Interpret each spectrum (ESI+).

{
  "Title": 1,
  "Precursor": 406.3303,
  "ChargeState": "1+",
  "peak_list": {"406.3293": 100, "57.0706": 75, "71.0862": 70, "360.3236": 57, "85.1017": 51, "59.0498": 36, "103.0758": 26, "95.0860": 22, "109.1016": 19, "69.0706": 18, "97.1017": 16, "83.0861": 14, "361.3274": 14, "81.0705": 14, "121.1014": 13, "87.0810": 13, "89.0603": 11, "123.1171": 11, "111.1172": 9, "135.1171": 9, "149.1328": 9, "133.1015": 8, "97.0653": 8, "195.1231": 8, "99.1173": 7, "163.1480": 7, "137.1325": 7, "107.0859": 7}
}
Tentative composition C23H45NNaO3+. Another ion of the same compound would help confirm this. Elutes at 12.0 min.
Peak assignments: 57.0706 C4H9+; 59.0498 C3H7O+; 69.0706 C5H9+; 71.0862 C5H11+; 81.0705 C6H9+; 83.0861 C6H11+; 85.1017 C6H13+; 87.0810 C5H11O+; 95.0860 C7H11+; 97.0653 C6H9O+; 97.1017 C7H13+; 99.1173 C7H15+; 103.0758 C5H11O2+; 107.0859 C8H11+; 109.1016 C8H13+; 111.1172 C8H15+; 121.1014 C9H13+; 123.1171 C9H15+; 133.1015 C10H13+; 135.1171 C10H15+; 137.1325 C10H17+; 149.1328 C11H17+; 163.1480 C12H19+; 360.3236 C22H43NNaO+; 406.3293 precursor

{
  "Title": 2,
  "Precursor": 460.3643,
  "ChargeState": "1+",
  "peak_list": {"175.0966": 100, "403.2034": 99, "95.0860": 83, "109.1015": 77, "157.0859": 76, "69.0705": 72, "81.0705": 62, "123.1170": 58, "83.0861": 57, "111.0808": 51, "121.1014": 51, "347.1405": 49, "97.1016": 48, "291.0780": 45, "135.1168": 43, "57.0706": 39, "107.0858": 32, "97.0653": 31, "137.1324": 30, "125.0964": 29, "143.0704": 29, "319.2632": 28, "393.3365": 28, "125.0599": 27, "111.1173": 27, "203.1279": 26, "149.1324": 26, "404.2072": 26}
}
Likely formula C25H46O6 ([M+NH4]+, ion C25H50NO6+). A better scan would help confirm this. Elutes at 12.0 min.
Peak assignments: 57.0706 C4H9+; 69.0705 C5H9+; 81.0705 C6H9+; 83.0861 C6H11+; 95.0860 C7H11+; 97.0653 C6H9O+; 97.1016 C7H13+; 107.0858 C8H11+; 109.1015 C8H13+; 111.0808 C7H11O+; 111.1173 C8H15+; 121.1014 C9H13+; 123.1170 C9H15+; 125.0599 C7H9O2+; 125.0964 C8H13O+; 135.1168 C10H15+; 137.1324 C10H17+; 143.0704 C7H11O3+; 149.1324 C11H17+; 157.0859 C8H13O3+; 175.0966 C8H15O4+; 203.1279 C10H19O4+

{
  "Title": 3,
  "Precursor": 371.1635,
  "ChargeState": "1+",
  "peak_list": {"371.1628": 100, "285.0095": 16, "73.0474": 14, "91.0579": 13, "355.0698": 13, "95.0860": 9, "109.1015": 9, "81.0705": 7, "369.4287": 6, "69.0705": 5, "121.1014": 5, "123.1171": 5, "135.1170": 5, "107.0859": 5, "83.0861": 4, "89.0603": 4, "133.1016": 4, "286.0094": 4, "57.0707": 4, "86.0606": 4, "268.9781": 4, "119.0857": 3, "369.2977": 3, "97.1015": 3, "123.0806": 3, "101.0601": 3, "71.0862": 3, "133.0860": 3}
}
Tentative composition C20H28KO4+. Elutes at 12.0 min.
Peak assignments: 57.0707 C4H9+; 69.0705 C5H9+; 71.0862 C5H11+; 81.0705 C6H9+; 83.0861 C6H11+; 95.0860 C7H11+; 97.1015 C7H13+; 101.0601 C5H9O2+; 107.0859 C8H11+; 109.1015 C8H13+; 119.0857 C9H11+; 121.1014 C9H13+; 123.0806 C8H11O+; 123.1171 C9H15+; 133.1016 C10H13+; 135.1170 C10H15+; 371.1628 precursor

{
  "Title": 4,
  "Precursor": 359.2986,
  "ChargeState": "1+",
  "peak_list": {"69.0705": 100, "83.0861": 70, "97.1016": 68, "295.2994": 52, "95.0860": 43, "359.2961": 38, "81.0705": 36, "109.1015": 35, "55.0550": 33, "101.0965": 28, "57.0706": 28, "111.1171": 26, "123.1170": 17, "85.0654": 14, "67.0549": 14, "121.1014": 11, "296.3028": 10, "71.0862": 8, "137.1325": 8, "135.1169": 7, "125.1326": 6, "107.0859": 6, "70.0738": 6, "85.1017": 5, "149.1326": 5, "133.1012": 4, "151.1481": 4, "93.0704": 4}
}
Low-mass fragments fit 137.1325 C10H17+, 135.1169 C10H15+, 125.1326 C9H17+, 123.1170 C9H15+, 121.1014 C9H13+, 111.1171 C8H15+, 109.1015 C8H13+, 107.0859 C8H11+, 101.0965 C6H13O+, 97.1016 C7H13+, 95.0860 C7H11+, 85.1017 C6H13+, 85.0654 C5H9O+, 83.0861 C6H11+, 81.0705 C6H9+, 71.0862 C5H11+, 69.0705 C5H9+, 67.0549 C5H7+, 57.0706 C4H9+, 55.0550 C4H7+. Tentative formulas, best first: C21H43O2S+ (score 0.14, explains 97%). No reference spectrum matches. Elutes at 12.0 min.

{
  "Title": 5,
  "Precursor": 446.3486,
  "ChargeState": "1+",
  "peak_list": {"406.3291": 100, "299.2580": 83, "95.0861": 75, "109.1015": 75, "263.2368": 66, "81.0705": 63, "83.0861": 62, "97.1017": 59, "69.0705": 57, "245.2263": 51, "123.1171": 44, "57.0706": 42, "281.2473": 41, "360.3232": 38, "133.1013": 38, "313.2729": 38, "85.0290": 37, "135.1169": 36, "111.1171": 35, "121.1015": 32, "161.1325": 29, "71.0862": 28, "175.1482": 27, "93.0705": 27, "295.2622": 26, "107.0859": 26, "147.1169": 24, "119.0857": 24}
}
Tentative composition C24H48NO6+. A better scan would help confirm this. Elutes at 12.0 min.
Peak assignments: 57.0706 C4H9+; 69.0705 C5H9+; 71.0862 C5H11+; 81.0705 C6H9+; 83.0861 C6H11+; 85.0290 C4H5O2+; 93.0705 C7H9+; 95.0861 C7H11+; 97.1017 C7H13+; 107.0859 C8H11+; 109.1015 C8H13+; 111.1171 C8H15+; 119.0857 C9H11+; 121.1015 C9H13+; 123.1171 C9H15+; 133.1013 C10H13+; 135.1169 C10H15+; 147.1169 C11H15+; 161.1325 C12H17+; 175.1482 C13H19+; 245.2263 C18H29+; 281.2473 C18H33O2+; 295.2622 C19H35O2+; 299.2580 C18H35O3+; 313.2729 C19H37O3+

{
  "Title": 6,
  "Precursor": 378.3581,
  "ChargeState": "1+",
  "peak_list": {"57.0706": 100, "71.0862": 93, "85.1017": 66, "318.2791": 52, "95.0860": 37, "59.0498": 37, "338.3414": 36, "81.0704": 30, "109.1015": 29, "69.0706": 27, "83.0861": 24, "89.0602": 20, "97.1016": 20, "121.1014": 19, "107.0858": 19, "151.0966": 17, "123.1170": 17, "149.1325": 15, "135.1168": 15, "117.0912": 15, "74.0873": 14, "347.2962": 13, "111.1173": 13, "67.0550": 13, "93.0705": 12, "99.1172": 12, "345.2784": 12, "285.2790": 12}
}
Tentative composition C21H48NO4+. Another ion of the same compound would help confirm this. Elutes at 12.1 min.
Peak assignments: 57.0706 C4H9+; 59.0498 C3H7O+; 67.0550 C5H7+; 69.0706 C5H9+; 71.0862 C5H11+; 81.0704 C6H9+; 83.0861 C6H11+; 85.1017 C6H13+; 93.0705 C7H9+; 95.0860 C7H11+; 97.1016 C7H13+; 99.1172 C7H15+; 107.0858 C8H11+; 109.1015 C8H13+; 111.1173 C8H15+; 117.0912 C6H13O2+; 121.1014 C9H13+; 123.1170 C9H15+; 135.1168 C10H15+; 149.1325 C11H17+; 151.0966 C6H15O4+; 285.2790 C18H37O2+

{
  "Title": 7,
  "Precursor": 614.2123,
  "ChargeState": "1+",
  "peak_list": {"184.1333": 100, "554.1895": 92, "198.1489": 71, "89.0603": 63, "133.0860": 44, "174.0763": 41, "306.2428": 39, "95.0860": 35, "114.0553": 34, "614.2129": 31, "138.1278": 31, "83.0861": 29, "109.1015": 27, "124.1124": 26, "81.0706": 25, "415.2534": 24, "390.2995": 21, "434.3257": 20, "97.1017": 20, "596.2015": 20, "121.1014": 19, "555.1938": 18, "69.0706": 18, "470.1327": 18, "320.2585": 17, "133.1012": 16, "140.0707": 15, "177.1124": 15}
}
Mass differences fit H2O to 596.2015, C2H4O2 to 554.1895. Tentative formulas, best first: C27H36NO15+ (score 0.65, explains 88%); C31H33N3NaO9+ (score 0.18, explains 92%). Under C27H36NO15+: assigned ions: 596.2015 C27H34NO14+, 554.1895 C25H32NO13+, 470.1327 C20H24NO12+, 306.2428 C19H32NO2+, 198.1489 C11H20NO2+, 184.1333 C10H18NO2+, 177.1124 C8H17O4+, 174.0763 C7H12NO4+, 140.0707 C7H10NO2+, 138.1278 C9H16N+, 133.1012 C10H13+, 133.0860 C6H13O3+, 124.1124 C8H14N+, 121.1014 C9H13+, 114.0553 C5H8NO2+, 109.1015 C8H13+, 97.1017 C7H13+, 95.0860 C7H11+, 89.0603 C4H9O2+, 83.0861 C6H11+, 81.0706 C6H9+, 69.0706 C5H9+. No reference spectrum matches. Elutes at 11.7 min.

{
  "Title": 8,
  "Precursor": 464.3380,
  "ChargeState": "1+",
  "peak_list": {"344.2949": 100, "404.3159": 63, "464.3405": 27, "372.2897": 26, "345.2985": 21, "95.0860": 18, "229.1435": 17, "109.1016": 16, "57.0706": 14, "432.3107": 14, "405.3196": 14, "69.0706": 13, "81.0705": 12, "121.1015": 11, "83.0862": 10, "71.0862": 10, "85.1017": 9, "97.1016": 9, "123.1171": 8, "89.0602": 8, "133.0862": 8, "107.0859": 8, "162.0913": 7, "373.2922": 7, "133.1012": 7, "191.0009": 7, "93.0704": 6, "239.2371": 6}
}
Likely formula C27H45NO5 ([M+H]+, ion C27H46NO5+). Elutes at 12.1 min.
Peak assignments: 57.0706 C4H9+; 69.0706 C5H9+; 71.0862 C5H11+; 81.0705 C6H9+; 83.0862 C6H11+; 85.1017 C6H13+; 93.0704 C7H9+; 95.0860 C7H11+; 97.1016 C7H13+; 107.0859 C8H11+; 109.1016 C8H13+; 121.1015 C9H13+; 123.1171 C9H15+; 133.1012 C10H13+; 162.0913 C10H12NO+; 229.1435 C12H21O4+; 239.2371 C16H31O+; 344.2949 C23H38NO+; 372.2897 C24H38NO2+; 404.3159 C25H42NO3+; 432.3107 C26H42NO4+; 464.3405 precursor

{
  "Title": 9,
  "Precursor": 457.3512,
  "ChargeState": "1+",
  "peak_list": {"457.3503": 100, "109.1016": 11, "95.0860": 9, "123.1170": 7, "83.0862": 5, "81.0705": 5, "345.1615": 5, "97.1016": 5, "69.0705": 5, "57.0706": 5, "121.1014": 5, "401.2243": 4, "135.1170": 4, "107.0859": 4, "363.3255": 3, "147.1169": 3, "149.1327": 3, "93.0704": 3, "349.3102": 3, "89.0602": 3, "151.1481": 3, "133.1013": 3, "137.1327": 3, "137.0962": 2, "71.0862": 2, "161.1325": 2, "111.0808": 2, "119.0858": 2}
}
Low-mass fragments fit 161.1325 C12H17+, 151.1481 C11H19+, 149.1327 C11H17+, 147.1169 C11H15+, 137.1327 C10H17+, 135.1170 C10H15+, 133.1013 C10H13+, 123.1170 C9H15+, 121.1014 C9H13+, 119.0858 C9H11+, 109.1016 C8H13+, 107.0859 C8H11+, 97.1016 C7H13+, 95.0860 C7H11+, 93.0704 C7H9+, 89.0602 C4H9O2+, 83.0862 C6H11+, 81.0705 C6H9+, 71.0862 C5H11+, 69.0705 C5H9+, 57.0706 C4H9+. Often a marker: 89.0602 (polyethylene glycol unit); isomers are possible. Tentative formulas, best first: C26H49O6+ (score 0.31, explains 90%). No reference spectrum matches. Elutes at 11.7 min.

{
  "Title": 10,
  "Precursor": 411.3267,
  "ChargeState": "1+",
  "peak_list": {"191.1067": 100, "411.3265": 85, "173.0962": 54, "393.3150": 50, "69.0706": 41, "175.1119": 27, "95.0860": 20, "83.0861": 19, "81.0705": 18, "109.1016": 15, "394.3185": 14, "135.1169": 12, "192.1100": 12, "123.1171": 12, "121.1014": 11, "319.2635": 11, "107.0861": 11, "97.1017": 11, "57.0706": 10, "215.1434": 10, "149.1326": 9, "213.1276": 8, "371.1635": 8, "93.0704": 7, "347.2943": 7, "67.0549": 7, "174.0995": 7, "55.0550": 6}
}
Tentative composition C28H43O2+. A better scan would help confirm this. Elutes at 12.2 min.
Ranked candidates: C=C(CCC(C)C1CCC2C3=C(CCC21C)C1(C)CCC(O)CC1=CC3=O)C(C)C as [M+H]+ (in silico) 0.07; Ergosterol peroxide, CC(C)C(C)C=CC(C)C1CCC2C1(C)CCC1C23C=CC2(CC(O)CCC12C)OO3 as [M+H-H2O]+ 0.03; something else 0.90
Peak assignments: 55.0550 C4H7+; 57.0706 C4H9+; 67.0549 C5H7+; 69.0706 C5H9+; 81.0705 C6H9+; 83.0861 C6H11+; 93.0704 C7H9+; 95.0860 C7H11+; 97.1017 C7H13+; 107.0861 C8H11+; 109.1016 C8H13+; 121.1014 C9H13+; 123.1171 C9H15+; 135.1169 C10H15+; 149.1326 C11H17+; 173.0962 C12H13O+; 175.1119 C12H15O+; 191.1067 C12H15O2+; 213.1276 C15H17O+; 215.1434 C15H19O+; 319.2635 C21H35O2+; 347.2943 C23H39O2+; 393.3150 C28H41O+; 411.3265 precursor

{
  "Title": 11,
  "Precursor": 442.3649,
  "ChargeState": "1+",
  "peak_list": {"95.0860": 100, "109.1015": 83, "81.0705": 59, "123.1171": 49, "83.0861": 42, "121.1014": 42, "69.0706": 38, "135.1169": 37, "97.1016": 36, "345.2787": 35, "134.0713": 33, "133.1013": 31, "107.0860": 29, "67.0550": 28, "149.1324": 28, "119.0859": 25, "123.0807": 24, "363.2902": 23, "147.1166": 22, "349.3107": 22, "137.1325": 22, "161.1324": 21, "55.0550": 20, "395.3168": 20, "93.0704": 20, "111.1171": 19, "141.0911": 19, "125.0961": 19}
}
Tentative formulas, best first: C24H48N3O4+ (score 0.51, explains 100%). If right, neutral C24H47N3O4, [M+H]+. Under C24H48N3O4+: fragment formulas: 363.2902 C23H39O3+, 349.3107 C23H41O2+, 345.2787 C23H37O2+, 161.1324 C12H17+, 149.1324 C11H17+, 147.1166 C11H15+, 141.0911 C8H13O2+, 137.1325 C10H17+, 135.1169 C10H15+, 134.0713 C7H8N3+, 133.1013 C10H13+, 125.0961 C8H13O+, 123.1171 C9H15+, 123.0807 C8H11O+, 121.1014 C9H13+, 119.0859 C9H11+, 111.1171 C8H15+, 109.1015 C8H13+, 107.0860 C8H11+, 97.1016 C7H13+, 95.0860 C7H11+, 93.0704 C7H9+, 83.0861 C6H11+, 81.0705 C6H9+, 69.0706 C5H9+, 67.0550 C5H7+, 55.0550 C4H7+. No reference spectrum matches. Elutes at 11.8 min.

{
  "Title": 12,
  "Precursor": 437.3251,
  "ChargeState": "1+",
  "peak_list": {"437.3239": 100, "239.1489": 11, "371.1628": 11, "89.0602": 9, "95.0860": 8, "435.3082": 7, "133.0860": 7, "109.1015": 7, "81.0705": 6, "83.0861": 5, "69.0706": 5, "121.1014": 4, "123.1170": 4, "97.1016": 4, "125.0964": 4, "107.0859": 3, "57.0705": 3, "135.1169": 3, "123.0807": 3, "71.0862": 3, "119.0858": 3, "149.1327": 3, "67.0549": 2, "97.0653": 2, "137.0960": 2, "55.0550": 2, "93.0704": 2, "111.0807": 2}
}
Low-mass fragments fit 149.1327 C11H17+, 135.1169 C10H15+, 123.1170 C9H15+, 121.1014 C9H13+, 119.0858 C9H11+, 109.1015 C8H13+, 107.0859 C8H11+, 97.1016 C7H13+, 97.0653 C6H9O+, 95.0860 C7H11+, 93.0704 C7H9+, 89.0602 C4H9O2+, 83.0861 C6H11+, 81.0705 C6H9+, 71.0862 C5H11+, 69.0706 C5H9+, 67.0549 C5H7+, 57.0705 C4H9+, 55.0550 C4H7+. Often a marker: 89.0602 (polyethylene glycol unit); isomers are possible. No confident formula. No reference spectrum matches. Elutes at 12.0 min.

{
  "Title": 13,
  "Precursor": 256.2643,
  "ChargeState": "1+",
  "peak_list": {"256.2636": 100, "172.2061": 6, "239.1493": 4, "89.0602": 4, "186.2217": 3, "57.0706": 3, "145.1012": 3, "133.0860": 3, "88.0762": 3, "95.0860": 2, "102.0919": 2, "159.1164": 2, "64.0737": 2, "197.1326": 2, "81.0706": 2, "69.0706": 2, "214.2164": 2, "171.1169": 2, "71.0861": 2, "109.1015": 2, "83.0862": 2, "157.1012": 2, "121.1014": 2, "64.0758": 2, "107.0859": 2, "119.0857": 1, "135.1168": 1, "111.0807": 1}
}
Likely formula C16H33NO ([M+H]+, ion C16H34NO+). Elutes at 11.6 min.
Peak assignments: 57.0706 C4H9+; 69.0706 C5H9+; 71.0861 C5H11+; 81.0706 C6H9+; 83.0862 C6H11+; 88.0762 C4H10NO+; 95.0860 C7H11+; 102.0919 C5H12NO+; 107.0859 C8H11+; 109.1015 C8H13+; 111.0807 C7H11O+; 121.1014 C9H13+; 135.1168 C10H15+; 172.2061 C11H26N+; 186.2217 C12H28N+; 214.2164 C13H28NO+; 256.2636 precursor

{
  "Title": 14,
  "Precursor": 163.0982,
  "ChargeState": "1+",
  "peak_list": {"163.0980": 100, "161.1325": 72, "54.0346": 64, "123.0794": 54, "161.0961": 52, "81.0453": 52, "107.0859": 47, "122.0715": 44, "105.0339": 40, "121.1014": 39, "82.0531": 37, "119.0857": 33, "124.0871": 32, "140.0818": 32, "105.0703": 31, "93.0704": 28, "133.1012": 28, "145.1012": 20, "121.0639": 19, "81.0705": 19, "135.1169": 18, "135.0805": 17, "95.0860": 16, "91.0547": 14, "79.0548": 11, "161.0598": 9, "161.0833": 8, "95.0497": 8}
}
The ion is C8H11N4+. Elutes at 12.0 min.

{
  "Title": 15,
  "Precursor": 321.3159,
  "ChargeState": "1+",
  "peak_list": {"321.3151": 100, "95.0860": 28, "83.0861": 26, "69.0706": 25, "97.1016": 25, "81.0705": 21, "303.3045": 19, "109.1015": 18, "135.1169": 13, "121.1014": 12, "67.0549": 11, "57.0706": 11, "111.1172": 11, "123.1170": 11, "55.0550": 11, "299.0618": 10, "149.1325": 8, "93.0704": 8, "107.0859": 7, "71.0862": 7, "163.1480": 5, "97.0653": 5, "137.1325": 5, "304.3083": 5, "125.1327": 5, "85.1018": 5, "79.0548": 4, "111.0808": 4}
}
Mass differences fit H2O to 303.3045. Low-mass fragments fit 163.1480 C12H19+, 149.1325 C11H17+, 137.1325 C10H17+, 135.1169 C10H15+, 125.1327 C9H17+, 123.1170 C9H15+, 121.1014 C9H13+, 111.1172 C8H15+, 109.1015 C8H13+, 107.0859 C8H11+, 97.1016 C7H13+, 97.0653 C6H9O+, 95.0860 C7H11+, 93.0704 C7H9+, 85.1018 C6H13+, 83.0861 C6H11+, 81.0705 C6H9+, 79.0548 C6H7+, 71.0862 C5H11+, 69.0706 C5H9+, 67.0549 C5H7+, 57.0706 C4H9+, 55.0550 C4H7+. No confident formula. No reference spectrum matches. Elutes at 12.0 min.

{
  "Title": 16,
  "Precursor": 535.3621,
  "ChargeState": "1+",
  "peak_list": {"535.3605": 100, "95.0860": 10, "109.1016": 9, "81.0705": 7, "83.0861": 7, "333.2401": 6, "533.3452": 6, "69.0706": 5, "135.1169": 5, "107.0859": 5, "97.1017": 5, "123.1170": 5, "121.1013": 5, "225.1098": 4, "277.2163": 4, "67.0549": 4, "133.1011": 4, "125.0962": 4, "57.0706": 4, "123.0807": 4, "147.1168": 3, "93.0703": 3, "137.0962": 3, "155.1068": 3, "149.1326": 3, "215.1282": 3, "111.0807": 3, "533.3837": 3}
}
Likely formula C29H52O7 ([M+Na]+, ion C29H52NaO7+). Another ion of the same compound would help confirm this. Elutes at 11.8 min.
Peak assignments: 57.0706 C4H9+; 67.0549 C5H7+; 69.0706 C5H9+; 81.0705 C6H9+; 83.0861 C6H11+; 93.0703 C7H9+; 95.0860 C7H11+; 97.1017 C7H13+; 107.0859 C8H11+; 109.1016 C8H13+; 111.0807 C7H11O+; 121.1013 C9H13+; 123.0807 C8H11O+; 123.1170 C9H15+; 125.0962 C8H13O+; 133.1011 C10H13+; 135.1169 C10H15+; 137.0962 C9H13O+; 147.1168 C11H15+; 149.1326 C11H17+; 155.1068 C9H15O2+; 215.1282 C11H19O4+; 225.1098 C10H18NaO4+; 277.2163 C18H29O2+; 333.2401 C19H34NaO3+; 535.3605 precursor

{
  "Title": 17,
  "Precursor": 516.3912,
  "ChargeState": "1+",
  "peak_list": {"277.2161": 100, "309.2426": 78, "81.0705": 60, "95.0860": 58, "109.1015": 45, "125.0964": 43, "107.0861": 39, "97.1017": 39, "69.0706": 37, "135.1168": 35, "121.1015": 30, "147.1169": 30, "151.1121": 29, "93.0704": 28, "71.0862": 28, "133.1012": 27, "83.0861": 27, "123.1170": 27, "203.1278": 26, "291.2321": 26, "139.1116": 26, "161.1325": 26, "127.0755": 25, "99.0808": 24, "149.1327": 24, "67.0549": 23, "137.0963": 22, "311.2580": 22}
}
Likely formula C28H50O7 ([M+NH4]+, ion C28H54NO7+). Elutes at 11.7 min.
Peak assignments: 67.0549 C5H7+; 69.0706 C5H9+; 71.0862 C5H11+; 81.0705 C6H9+; 83.0861 C6H11+; 93.0704 C7H9+; 95.0860 C7H11+; 97.1017 C7H13+; 99.0808 C6H11O+; 107.0861 C8H11+; 109.1015 C8H13+; 121.1015 C9H13+; 123.1170 C9H15+; 125.0964 C8H13O+; 127.0755 C7H11O2+; 133.1012 C10H13+; 135.1168 C10H15+; 137.0963 C9H13O+; 139.1116 C9H15O+; 147.1169 C11H15+; 149.1327 C11H17+; 151.1121 C10H15O+; 161.1325 C12H17+; 203.1278 C10H19O4+; 277.2161 C18H29O2+; 309.2426 C19H33O3+; 311.2580 C19H35O3+

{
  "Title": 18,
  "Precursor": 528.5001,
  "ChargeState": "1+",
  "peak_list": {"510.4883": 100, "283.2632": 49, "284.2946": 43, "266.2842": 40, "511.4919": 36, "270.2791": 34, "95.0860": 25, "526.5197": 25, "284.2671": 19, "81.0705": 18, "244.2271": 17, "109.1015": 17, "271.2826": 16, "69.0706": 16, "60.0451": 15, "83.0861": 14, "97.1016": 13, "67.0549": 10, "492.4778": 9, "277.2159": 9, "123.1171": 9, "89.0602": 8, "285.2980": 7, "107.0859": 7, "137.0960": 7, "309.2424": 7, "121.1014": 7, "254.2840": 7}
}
Tentative composition C32H66NO4+. The call may need more than this one scan. Elutes at 12.0 min.
Peak assignments: 60.0451 C2H6NO+; 67.0549 C5H7+; 69.0706 C5H9+; 81.0705 C6H9+; 83.0861 C6H11+; 95.0860 C7H11+; 97.1016 C7H13+; 107.0859 C8H11+; 109.1015 C8H13+; 121.1014 C9H13+; 123.1171 C9H15+; 137.0960 C9H13O+; 244.2271 C14H30NO2+; 254.2840 C17H36N+; 266.2842 C18H36N+; 270.2791 C17H36NO+; 277.2159 C18H29O2+; 283.2632 C18H35O2+; 284.2946 C18H38NO+; 492.4778 C32H62NO2+; 510.4883 C32H64NO3+

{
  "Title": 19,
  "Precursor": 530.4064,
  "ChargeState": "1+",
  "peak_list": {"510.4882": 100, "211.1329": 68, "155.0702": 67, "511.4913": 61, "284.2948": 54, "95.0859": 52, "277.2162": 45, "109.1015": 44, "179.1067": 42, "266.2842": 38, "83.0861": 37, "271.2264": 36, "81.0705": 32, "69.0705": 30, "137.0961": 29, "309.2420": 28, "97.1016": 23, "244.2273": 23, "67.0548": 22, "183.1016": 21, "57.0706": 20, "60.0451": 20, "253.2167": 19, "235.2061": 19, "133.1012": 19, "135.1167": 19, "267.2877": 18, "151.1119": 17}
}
The ion is C29H56NO7+. Elutes at 12.0 min.
Peak assignments: 57.0706 C4H9+; 67.0548 C5H7+; 69.0705 C5H9+; 81.0705 C6H9+; 83.0861 C6H11+; 95.0859 C7H11+; 97.1016 C7H13+; 109.1015 C8H13+; 133.1012 C10H13+; 135.1167 C10H15+; 137.0961 C9H13O+; 151.1119 C10H15O+; 155.0702 C8H11O3+; 179.1067 C11H15O2+; 183.1016 C10H15O3+; 211.1329 C12H19O3+; 235.2061 C16H27O+; 244.2273 C14H30NO2+; 253.2167 C16H29O2+; 266.2842 C18H36N+; 271.2264 C16H31O3+; 277.2162 C18H29O2+; 284.2948 C18H38NO+; 309.2420 C19H33O3+

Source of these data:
Listed for the study as a whole: Synechococcus, environmental samples
MS platform: Q Exactive HF-X
Preparation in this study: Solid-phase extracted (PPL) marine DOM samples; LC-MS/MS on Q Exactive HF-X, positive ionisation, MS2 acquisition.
Study design: Interlaboratory comparison of LC-MS analysis of marine dissolved organic matter and algal extracts. Runs are replicate injections of DOM samples and blanks from one lab in positive mode.
Method: positive mode, MS2, Q Exactive HF-X
Title: DOM Interlab-LCMS 2021 - lab 18
Keywords: DOM, Interlab LCMS
